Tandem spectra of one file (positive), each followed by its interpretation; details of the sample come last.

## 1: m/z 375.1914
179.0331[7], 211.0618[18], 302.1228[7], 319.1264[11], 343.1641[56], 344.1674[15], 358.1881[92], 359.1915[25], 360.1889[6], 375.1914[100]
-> Ion formula probably C20H27N2O5+. Another ion of the same compound would help confirm this. (p = 0.57). Observed at 275 s.
Annotated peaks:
- 179.0331 = C9H7O4+
- 343.1641 = C19H23N2O4+ (loss of CH4O)
- 358.1881 = C20H26N2O4+•
- 375.1914 = precursor

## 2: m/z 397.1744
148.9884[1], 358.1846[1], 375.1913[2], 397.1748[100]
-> Ion formula probably C20H26N2NaO5+. This scan alone may not settle the call. Observed at 275 s.

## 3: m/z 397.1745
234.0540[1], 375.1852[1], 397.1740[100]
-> Ion formula probably C20H26N2NaO5+. This scan alone may not settle the call. Observed at 277 s.

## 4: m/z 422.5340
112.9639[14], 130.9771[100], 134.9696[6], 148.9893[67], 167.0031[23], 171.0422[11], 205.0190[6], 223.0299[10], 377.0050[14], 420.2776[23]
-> Reads as inorganic or metal-containing ion. (p = 0.80). Observed at 288 s.

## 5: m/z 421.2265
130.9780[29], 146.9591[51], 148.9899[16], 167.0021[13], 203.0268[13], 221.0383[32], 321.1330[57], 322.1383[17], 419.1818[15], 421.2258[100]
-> No confident match or formula. Observed at 313 s.

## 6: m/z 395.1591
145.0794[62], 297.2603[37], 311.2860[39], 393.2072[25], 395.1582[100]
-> Ion formula probably C20H24N2NaO5+. This scan alone may not settle the call. Some main peaks are unassigned, so the spectrum may be mixed. Observed at 342 s.

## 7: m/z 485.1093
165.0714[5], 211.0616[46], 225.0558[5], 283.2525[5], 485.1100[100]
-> Reads as siloxane background ion. This scan alone may not settle the call. (p = 0.93). Observed at 349 s.

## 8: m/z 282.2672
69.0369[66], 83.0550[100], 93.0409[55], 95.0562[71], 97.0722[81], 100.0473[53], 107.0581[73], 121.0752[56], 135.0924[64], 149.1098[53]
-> No annotation. Observed at 361 s.

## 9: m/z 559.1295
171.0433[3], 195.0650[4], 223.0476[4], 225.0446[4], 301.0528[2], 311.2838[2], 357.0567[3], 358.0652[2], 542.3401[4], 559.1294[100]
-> Ion formula probably C26H25ClN6NaO3S+. This scan alone may not settle the call. (p = 0.69). Observed at 374 s.
Chance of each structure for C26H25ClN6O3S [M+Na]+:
- N#CCCN(C1CCCC1)S(=O)(=O)c1ccc(Nc2ncc3c(n2)-c2ccc(Cl)cc2NC(=O)C3)cc1 8%
- [C-]#[N+]CCN(C1CCCC1)S(=O)(=O)c1ccc(Nc2ncc3c(n2)-c2ccc(Cl)cc2NC(=O)C3)cc1 3%
- other 89%

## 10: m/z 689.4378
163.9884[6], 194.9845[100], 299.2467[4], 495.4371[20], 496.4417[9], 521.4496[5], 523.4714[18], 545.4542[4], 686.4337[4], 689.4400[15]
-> Ion formula probably C34H67NaO10P+. (p = 0.64). Observed at 380 s.
Annotated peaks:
- 495.4371 = C29H60NaO4+
- 689.4400 = precursor

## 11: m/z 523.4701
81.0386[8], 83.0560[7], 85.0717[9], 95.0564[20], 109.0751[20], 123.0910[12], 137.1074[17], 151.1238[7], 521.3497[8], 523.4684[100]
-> By mass alone: 137.1074 C8H13N2+. Observed at 406 s.

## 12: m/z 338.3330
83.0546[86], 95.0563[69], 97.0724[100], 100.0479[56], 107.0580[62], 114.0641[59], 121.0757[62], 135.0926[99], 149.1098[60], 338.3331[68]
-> By mass alone: 121.0757 C7H9N2+. Observed at 407 s.

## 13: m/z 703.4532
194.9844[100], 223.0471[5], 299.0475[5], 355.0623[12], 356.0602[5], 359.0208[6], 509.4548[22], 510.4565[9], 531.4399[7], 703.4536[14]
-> Ion formula probably C35H69NaO10P+. Observed at 411 s.

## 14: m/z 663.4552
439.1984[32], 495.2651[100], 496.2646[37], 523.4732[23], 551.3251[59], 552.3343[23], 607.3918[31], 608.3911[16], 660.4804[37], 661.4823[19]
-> Ion formula C42H64O4P+; adduct and structure open. This scan alone may not settle the call. Observed at 423 s.

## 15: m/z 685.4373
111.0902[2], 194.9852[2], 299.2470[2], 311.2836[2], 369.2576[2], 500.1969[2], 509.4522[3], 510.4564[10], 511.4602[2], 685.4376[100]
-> Ion formula probably C37H67O7P2+. This scan alone may not settle the call. Observed at 425 s.

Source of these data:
Organism listed for the study: Skin microbe isolates
Instrument: impact HD
Run details: extract: SPE HLB, 100% MeOH elution; medium: TSB; material: culture extract of skin isolate; setting: human skin isolate
Dataset: Human Skin Microbiome Isolates
Repository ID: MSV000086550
